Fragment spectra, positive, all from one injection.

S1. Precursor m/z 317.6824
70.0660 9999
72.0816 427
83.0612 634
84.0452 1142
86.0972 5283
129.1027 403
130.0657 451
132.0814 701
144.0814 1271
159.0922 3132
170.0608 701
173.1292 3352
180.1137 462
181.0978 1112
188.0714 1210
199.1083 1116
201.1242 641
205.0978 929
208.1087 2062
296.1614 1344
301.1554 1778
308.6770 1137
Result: By mass alone: 86.0972 C5H12N+, 84.0452 C4H6NO+, 83.0612 C4H7N2+. RT = 5.9 min

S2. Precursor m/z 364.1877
70.0660 9999 (C4H8N+)
74.0608 936 (C3H8NO+)
120.0813 1233 (C8H10N+)
153.1027 637 (C8H13N2O+)
166.0869 716 (C9H12NO2+ loss of C9H14N2O3)
171.1132 2571 (C8H15N2O2+ loss of C10H11NO3)
199.1085 1911 (C9H15N2O3+ loss of C9H11NO2)
217.1190 451 (C9H17N2O4+ loss of C9H9NO)
251.1370 592
263.1397 6752 (C14H19N2O3+ loss of C4H7NO2)
364.1872 2322 (precursor)
Result: [M+H]+ of C18H25N3O5; probably Thr-Pro-Phe, CC(O)C(N)C(=O)N1CCCC1C(=O)NC(Cc1ccccc1)C(=O)O or a near isomer. Class: Polypeptides. (p = 0.72). RT = 6.0 min.
Chance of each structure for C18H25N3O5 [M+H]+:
  Thr-Pro-Phe, CC(O)C(N)C(=O)N1CCCC1C(=O)NC(Cc1ccccc1)C(=O)O: 72%
  not listed: 28%

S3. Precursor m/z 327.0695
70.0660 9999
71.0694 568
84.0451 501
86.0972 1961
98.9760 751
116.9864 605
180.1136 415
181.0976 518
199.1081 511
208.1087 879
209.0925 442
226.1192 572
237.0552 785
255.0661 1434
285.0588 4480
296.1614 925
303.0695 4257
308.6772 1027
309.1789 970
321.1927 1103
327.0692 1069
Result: Neutral losses: C2H2O to 285.0588. By mass alone: 86.0972 C5H12N+, 84.0451 C4H6NO+. RT = 6.0 min

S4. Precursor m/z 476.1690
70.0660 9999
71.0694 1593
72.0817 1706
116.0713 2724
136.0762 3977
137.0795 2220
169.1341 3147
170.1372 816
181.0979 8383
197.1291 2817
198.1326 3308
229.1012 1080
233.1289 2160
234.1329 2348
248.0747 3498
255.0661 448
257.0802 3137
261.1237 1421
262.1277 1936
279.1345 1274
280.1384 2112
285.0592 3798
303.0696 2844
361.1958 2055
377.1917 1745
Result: By mass alone: 169.1341 C9H17N2O+, 136.0762 C8H10NO+, 116.0713 C5H10NO2+. RT = 6.2 min

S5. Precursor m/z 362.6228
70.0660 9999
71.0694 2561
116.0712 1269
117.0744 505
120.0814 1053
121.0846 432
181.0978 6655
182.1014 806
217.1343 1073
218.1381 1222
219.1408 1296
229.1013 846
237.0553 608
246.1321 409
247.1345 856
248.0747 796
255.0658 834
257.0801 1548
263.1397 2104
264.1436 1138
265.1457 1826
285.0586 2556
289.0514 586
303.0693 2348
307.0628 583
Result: By mass alone: 120.0814 C8H10N+, 116.0712 C5H10NO2+. RT = 6.2 min

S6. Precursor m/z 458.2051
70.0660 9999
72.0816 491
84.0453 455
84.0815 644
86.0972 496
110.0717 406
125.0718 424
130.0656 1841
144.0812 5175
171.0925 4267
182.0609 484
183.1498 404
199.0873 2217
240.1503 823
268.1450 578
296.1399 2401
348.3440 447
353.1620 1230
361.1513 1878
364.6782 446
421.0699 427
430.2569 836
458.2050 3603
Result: By mass alone: 171.0925 C11H11N2+, 144.0812 C10H10N+, 130.0656 C9H8N+, 84.0815 C5H10N+. RT = 6.2 min

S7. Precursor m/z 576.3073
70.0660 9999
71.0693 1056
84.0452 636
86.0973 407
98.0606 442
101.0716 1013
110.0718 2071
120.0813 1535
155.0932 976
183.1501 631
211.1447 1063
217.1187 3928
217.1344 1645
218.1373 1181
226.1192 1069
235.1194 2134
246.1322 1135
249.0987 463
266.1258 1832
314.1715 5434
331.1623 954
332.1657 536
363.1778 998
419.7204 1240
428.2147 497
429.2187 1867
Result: By mass alone: 155.0932 C6H11N4O+, 120.0813 C8H10N+, 110.0718 C5H8N3+, 101.0716 C4H9N2O+, 84.0452 C4H6NO+. RT = 6.3 min

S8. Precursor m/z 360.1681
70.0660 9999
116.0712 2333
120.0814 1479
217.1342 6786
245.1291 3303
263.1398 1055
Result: By mass alone: 120.0814 C8H10N+, 116.0712 C5H10NO2+. RT = 6.7 min

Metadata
Sample origin: Bacillus amyloliquefaciens
Mass spectrometer: Q Exactive
Preparation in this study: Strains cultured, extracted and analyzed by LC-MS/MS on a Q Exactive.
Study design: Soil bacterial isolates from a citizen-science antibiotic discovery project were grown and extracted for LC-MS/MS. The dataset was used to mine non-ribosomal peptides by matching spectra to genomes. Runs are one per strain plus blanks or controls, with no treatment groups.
Sample: strain: GZYCT-4
Title: Tiny Earth JGI strains Batch 1
Repository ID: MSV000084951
